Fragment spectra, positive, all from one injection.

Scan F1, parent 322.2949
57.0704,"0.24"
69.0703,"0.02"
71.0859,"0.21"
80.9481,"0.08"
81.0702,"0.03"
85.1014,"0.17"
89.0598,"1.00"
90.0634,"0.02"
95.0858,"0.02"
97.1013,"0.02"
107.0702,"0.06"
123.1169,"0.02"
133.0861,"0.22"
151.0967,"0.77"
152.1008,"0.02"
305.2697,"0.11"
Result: Likely 2-[2-(2-undecoxyethoxy)ethoxy]ethanol, CCCCCCCCCCCOCCOCCOCCO or a close isomer (C17H36O4, [M+NH4]+). Elutes at 280 s.
Fragment ions: m/z 57.0704 C4H9+; m/z 71.0859 C5H11+; m/z 85.1014 C6H13+; m/z 107.0702 C4H11O3+; m/z 151.0967 C6H15O4+ (loss of C11H25N); m/z 305.2697 C17H37O4+ (loss of NH3)
Chance of each structure for C17H36O4 [M+NH4]+: 0.72 2-[2-(2-undecoxyethoxy)ethoxy]ethanol, CCCCCCCCCCCOCCOCCOCCO; 0.28 none of these

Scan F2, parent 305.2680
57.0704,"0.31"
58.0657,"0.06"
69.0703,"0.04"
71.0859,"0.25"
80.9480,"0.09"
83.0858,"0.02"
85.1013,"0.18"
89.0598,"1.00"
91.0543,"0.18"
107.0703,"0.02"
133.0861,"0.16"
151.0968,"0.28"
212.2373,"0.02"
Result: Tentatively 2-[2-(2-undecoxyethoxy)ethoxy]ethanol, CCCCCCCCCCCOCCOCCOCCO or a related isomer (C17H36O4, [M+H]+). Elutes at 281 s.
Fragment ions: m/z 57.0704 C4H9+; m/z 71.0859 C5H11+; m/z 85.1013 C6H13+; m/z 91.0543 C7H7+; m/z 151.0968 C6H15O4+ (loss of C11H22)
Chance of each structure for C17H36O4 [M+H]+: 0.69 2-[2-(2-undecoxyethoxy)ethoxy]ethanol, CCCCCCCCCCCOCCOCCOCCO; 0.04 2-[2-[2-(2-methyldecoxy)ethoxy]ethoxy]ethanol, CCCCCCCCC(C)COCCOCCOCCO; 0.27 none of these

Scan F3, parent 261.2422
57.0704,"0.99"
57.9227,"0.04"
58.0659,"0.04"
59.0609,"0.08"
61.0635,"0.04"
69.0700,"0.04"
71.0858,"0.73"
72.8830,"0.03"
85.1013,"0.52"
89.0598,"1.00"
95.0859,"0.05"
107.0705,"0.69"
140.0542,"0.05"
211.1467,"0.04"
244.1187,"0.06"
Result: Likely 2-(2-undecoxyethoxy)ethanol, CCCCCCCCCCCOCCOCCO or a close isomer (C15H32O3, [M+H]+). Likely class: Organooxygen compounds. Elutes at 282 s.
Fragment ions: m/z 57.0704 C4H9+; m/z 71.0858 C5H11+ (loss of C10H22O3); m/z 85.1013 C6H13+ (loss of C9H20O3); m/z 95.0859 C7H11+ (loss of C8H22O3); m/z 107.0705 C4H11O3+ (loss of C11H22)
Chance of each structure for C15H32O3 [M+H]+: 0.74 2-(2-undecoxyethoxy)ethanol, CCCCCCCCCCCOCCOCCO; 0.26 none of these

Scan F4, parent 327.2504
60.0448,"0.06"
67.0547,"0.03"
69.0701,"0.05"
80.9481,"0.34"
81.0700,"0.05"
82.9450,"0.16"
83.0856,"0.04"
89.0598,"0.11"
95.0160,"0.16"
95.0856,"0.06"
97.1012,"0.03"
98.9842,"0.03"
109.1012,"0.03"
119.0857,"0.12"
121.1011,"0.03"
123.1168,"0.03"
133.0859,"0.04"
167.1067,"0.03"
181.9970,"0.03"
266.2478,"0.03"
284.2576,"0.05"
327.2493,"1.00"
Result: Tentative composition C17H36NaO4+. This ion alone may not settle the call. Elutes at 282 s.

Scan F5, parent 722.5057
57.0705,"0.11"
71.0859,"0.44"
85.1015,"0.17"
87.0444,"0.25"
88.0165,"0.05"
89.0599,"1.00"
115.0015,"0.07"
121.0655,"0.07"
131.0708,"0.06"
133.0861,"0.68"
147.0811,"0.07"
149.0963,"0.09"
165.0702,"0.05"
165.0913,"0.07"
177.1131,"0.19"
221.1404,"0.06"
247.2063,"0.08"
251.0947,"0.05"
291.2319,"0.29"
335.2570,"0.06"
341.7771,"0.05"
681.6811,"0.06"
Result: Tentatively CCCCCCCCCc1ccc(OCCOCCOCCOCCOCCOCCOCCOCCOCCOCCOCCO)cc1 or a related isomer (C37H68O12, [M+NH4]+). Likely class: Phenol ethers. Elutes at 283 s.
Fragment ions: m/z 57.0705 C4H9+; m/z 71.0859 C5H11+; m/z 85.1015 C6H13+; m/z 87.0444 C4H7O2+; m/z 89.0599 C4H9O2+; m/z 121.0655 C8H9O+; m/z 131.0708 C6H11O3+; m/z 133.0861 C6H13O3+; m/z 147.0811 C10H11O+; m/z 149.0963 C10H13O+; m/z 165.0702 C13H9+; m/z 165.0913 C10H13O2+; m/z 177.1131 C8H17O4+; m/z 247.2063 C17H27O+; m/z 291.2319 C19H31O2+; m/z 335.2570 C21H35O3+
Chance of each structure for C37H68O12 [M+NH4]+: 0.37 CCCCCCCCCc1ccc(OCCOCCOCCOCCOCCOCCOCCOCCOCCOCCOCCO)cc1; 0.11 CCCCCCC(C)(C)c1ccc(OCCOCCOCCOCCOCCOCCOCCOCCOCCOCCOCCO)cc1; 0.06 CCC(C)CCC(CC)c1ccc(OCCOCCOCCOCCOCCOCCOCCOCCOCCOCCOCCO)cc1; 0.46 none of these

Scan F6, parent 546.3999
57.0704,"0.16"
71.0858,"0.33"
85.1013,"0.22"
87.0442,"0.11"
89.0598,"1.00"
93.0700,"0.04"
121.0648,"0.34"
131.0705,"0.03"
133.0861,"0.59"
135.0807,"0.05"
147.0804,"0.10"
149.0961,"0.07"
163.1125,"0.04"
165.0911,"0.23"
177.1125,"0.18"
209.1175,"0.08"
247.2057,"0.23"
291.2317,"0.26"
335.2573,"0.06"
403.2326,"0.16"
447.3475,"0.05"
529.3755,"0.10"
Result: Tentatively CCCCCCCCCc1ccc(OCCOCCOCCOCCOCCOCCOCCO)cc1 or a related isomer (C29H52O8, [M+NH4]+). Likely class: Benzene and substituted derivatives. Elutes at 286 s.
Fragment ions: m/z 57.0704 C4H9+; m/z 71.0858 C5H11+; m/z 85.1013 C6H13+; m/z 87.0442 C4H7O2+; m/z 93.0700 C7H9+; m/z 121.0648 C8H9O+; m/z 135.0807 C9H11O+; m/z 147.0804 C10H11O+; m/z 149.0961 C10H13O+; m/z 165.0911 C10H13O2+; m/z 209.1175 C12H17O3+; m/z 247.2057 C17H27O+; m/z 291.2317 C19H31O2+; m/z 403.2326 C20H35O8+ (loss of C9H21N); m/z 447.3475 C28H47O4+ (loss of CH9NO4); m/z 529.3755 C29H53O8+ (loss of NH3)
Chance of each structure for C29H52O8 [M+NH4]+: 0.22 CCCCCCCCCc1ccc(OCCOCCOCCOCCOCCOCCOCCO)cc1; 0.18 CCCCCCC(C)(C)c1ccc(OCCOCCOCCOCCOCCOCCOCCO)cc1; 0.60 none of these

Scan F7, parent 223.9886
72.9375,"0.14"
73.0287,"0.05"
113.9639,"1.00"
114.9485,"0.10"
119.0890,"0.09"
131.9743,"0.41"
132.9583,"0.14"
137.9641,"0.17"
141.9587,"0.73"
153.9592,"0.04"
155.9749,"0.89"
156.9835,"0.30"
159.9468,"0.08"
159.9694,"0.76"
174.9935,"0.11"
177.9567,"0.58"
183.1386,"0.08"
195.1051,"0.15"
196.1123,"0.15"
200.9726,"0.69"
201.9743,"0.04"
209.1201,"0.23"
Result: Reads as inorganic or metal-containing ion. Elutes at 284 s.

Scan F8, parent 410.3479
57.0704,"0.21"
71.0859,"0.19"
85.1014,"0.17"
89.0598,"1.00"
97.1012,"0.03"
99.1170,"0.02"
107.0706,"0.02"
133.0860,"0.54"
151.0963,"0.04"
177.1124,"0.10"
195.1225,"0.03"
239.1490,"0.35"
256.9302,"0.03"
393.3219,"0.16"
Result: Tentatively 2-[2-[2-[2-(2-undecoxyethoxy)ethoxy]ethoxy]ethoxy]ethanol, CCCCCCCCCCCOCCOCCOCCOCCOCCO or a related isomer (C21H44O6, [M+NH4]+). Elutes at 280 s.
Fragment ions: m/z 57.0704 C4H9+; m/z 71.0859 C5H11+; m/z 85.1014 C6H13+; m/z 151.0963 C6H15O4+; m/z 239.1490 C10H23O6+ (loss of C11H25N); m/z 393.3219 C21H45O6+ (loss of NH3)
Chance of each structure for C21H44O6 [M+NH4]+: 0.58 2-[2-[2-[2-(2-undecoxyethoxy)ethoxy]ethoxy]ethoxy]ethanol, CCCCCCCCCCCOCCOCCOCCOCCOCCO; 0.06 CC(C)CCCCCCCCOCCOCCOCCOCCOCCO; 0.05 CCCCCCCC(C)CCOCCOCCOCCOCCOCCO; 0.05 CCC(C)CCCCCCCOCCOCCOCCOCCOCCO; 0.26 none of these

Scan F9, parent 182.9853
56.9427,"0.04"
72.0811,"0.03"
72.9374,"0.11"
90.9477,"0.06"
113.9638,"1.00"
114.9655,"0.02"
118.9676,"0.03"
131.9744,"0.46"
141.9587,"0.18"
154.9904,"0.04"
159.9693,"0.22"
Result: Reads as inorganic or metal-containing ion. Elutes at 285 s.

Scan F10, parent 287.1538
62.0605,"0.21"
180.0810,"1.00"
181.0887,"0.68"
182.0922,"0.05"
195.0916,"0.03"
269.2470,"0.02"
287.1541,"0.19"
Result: Likely formula C20H18N2 ([M+H]+, ion C20H19N2+). Elutes at 282 s.
Fragment ions: m/z 180.0810 C13H10N+ (loss of C7H9N); m/z 181.0887 C13H11N+•; m/z 287.1541 C20H19N2+ precursor

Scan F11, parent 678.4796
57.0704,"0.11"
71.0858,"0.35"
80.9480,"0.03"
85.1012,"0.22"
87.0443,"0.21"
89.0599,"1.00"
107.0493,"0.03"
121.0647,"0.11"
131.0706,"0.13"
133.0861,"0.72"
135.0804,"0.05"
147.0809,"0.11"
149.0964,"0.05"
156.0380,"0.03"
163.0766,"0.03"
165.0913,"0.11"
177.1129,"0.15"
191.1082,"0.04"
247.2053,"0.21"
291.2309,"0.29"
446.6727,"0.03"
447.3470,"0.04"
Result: Tentatively CC(C)CCCCCCc1ccc(OCCOCCOCCOCCOCCOCCOCCOCCOCCOCCO)cc1 or a related isomer (C35H64O11, [M+NH4]+). Elutes at 284 s.
Fragment ions: m/z 57.0704 C4H9+; m/z 71.0858 C5H11+; m/z 85.1012 C6H13+; m/z 87.0443 C4H7O2+; m/z 89.0599 C4H9O2+; m/z 121.0647 C8H9O+; m/z 131.0706 C6H11O3+; m/z 133.0861 C6H13O3+; m/z 135.0804 C9H11O+; m/z 147.0809 C10H11O+; m/z 149.0964 C10H13O+; m/z 165.0913 C10H13O2+; m/z 177.1129 C8H17O4+; m/z 247.2053 C17H27O+; m/z 291.2309 C19H31O2+
Chance of each structure for C35H64O11 [M+NH4]+: 0.29 CCCCCCCCCc1ccc(OCCOCCOCCOCCOCCOCCOCCOCCOCCOCCO)cc1; 0.14 CCCCCCC(C)(C)c1ccc(OCCOCCOCCOCCOCCOCCOCCOCCOCCOCCO)cc1; 0.06 CC(C)C(C)CC(C)(C)c1ccc(OCCOCCOCCOCCOCCOCCOCCOCCOCCOCCO)cc1; 0.03 CC(C)CCCCCCc1ccc(OCCOCCOCCOCCOCCOCCOCCOCCOCCOCCO)cc1; 0.48 none of these

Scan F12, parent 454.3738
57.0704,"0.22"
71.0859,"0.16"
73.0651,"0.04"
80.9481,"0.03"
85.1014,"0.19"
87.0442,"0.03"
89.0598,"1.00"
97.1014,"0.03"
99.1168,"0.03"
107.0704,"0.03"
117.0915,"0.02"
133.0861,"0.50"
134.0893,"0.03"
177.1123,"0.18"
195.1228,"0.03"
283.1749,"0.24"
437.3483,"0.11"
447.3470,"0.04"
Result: Tentatively CCCCCCCCCCCOCCOCCOCCOCCOCCOCCO or a related isomer (C23H48O7, [M+NH4]+). Elutes at 280 s.
Fragment ions: m/z 57.0704 C4H9+; m/z 71.0859 C5H11+; m/z 85.1014 C6H13+; m/z 89.0598 C4H9O2+; m/z 133.0861 C6H13O3+; m/z 177.1123 C8H17O4+; m/z 283.1749 C12H27O7+ (loss of C11H25N); m/z 437.3483 C23H49O7+ (loss of NH3)
Chance of each structure for C23H48O7 [M+NH4]+: 0.67 CCCCCCCCCCCOCCOCCOCCOCCOCCOCCO; 0.33 none of these

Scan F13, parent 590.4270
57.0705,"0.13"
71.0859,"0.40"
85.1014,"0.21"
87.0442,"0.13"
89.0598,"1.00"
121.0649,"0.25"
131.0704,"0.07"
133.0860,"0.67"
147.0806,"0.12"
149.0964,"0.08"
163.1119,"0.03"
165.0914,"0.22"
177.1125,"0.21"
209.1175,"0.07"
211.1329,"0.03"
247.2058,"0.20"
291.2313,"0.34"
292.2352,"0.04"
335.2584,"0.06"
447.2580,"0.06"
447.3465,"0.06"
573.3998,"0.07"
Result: Tentatively CCCCCCCCCc1ccc(OCCOCCOCCOCCOCCOCCOCCOCCO)cc1 or a related isomer (C31H56O9, [M+NH4]+). Elutes at 285 s.
Fragment ions: m/z 57.0705 C4H9+; m/z 71.0859 C5H11+; m/z 85.1014 C6H13+; m/z 87.0442 C4H7O2+; m/z 121.0649 C8H9O+; m/z 131.0704 C6H11O3+; m/z 147.0806 C10H11O+; m/z 149.0964 C10H13O+; m/z 165.0914 C10H13O2+; m/z 209.1175 C12H17O3+; m/z 247.2058 C17H27O+; m/z 291.2313 C19H31O2+; m/z 447.2580 C22H39O9+ (loss of C9H21N); m/z 447.3465 C28H47O4+ (loss of C3H13NO5); m/z 573.3998 C31H57O9+ (loss of NH3)
Chance of each structure for C31H56O9 [M+NH4]+: 0.30 CCCCCCCCCc1ccc(OCCOCCOCCOCCOCCOCCOCCOCCO)cc1; 0.20 CCCCCCC(C)(C)c1ccc(OCCOCCOCCOCCOCCOCCOCCOCCO)cc1; 0.50 none of these

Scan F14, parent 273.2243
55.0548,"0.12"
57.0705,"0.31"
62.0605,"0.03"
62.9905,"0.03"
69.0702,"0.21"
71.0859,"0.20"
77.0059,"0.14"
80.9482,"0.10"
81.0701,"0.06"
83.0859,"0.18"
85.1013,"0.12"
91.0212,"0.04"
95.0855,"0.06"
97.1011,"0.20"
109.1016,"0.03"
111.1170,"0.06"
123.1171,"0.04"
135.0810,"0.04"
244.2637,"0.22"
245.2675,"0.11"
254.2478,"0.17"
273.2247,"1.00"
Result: By mass alone: 111.1170 C8H15+, 97.1011 C7H13+, 85.1013 C6H13+, 83.0859 C6H11+, 71.0859 C5H11+, 69.0702 C5H9+, 62.0605 C2H8NO+, 57.0705 C4H9+, 55.0548 C4H7+. Elutes at 283 s.

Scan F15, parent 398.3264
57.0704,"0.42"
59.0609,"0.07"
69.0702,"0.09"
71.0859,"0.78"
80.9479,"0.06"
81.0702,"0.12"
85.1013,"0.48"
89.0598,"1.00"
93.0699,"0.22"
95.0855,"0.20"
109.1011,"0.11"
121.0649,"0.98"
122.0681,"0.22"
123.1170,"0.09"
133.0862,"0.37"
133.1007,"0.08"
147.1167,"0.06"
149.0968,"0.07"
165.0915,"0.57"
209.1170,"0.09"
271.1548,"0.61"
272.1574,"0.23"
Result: Likely formula C23H40O4 ([M+NH4]+, ion C23H44NO4+). Elutes at 287 s.
Fragment ions: m/z 57.0704 C4H9+; m/z 69.0702 C5H9+; m/z 71.0859 C5H11+; m/z 81.0702 C6H9+; m/z 85.1013 C6H13+; m/z 93.0699 C7H9+; m/z 95.0855 C7H11+; m/z 109.1011 C8H13+; m/z 121.0649 C8H9O+; m/z 123.1170 C9H15+; m/z 133.1007 C10H13+; m/z 147.1167 C11H15+; m/z 149.0968 C10H13O+; m/z 165.0915 C10H13O2+; m/z 209.1170 C12H17O3+ (loss of C11H27NO)

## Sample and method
Source given for the study: environmental samples
Acquired on: Q Exactive
Preparation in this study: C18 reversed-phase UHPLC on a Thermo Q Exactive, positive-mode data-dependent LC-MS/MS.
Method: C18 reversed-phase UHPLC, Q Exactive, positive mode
Project: EMP 500 Metabolomics
Tags: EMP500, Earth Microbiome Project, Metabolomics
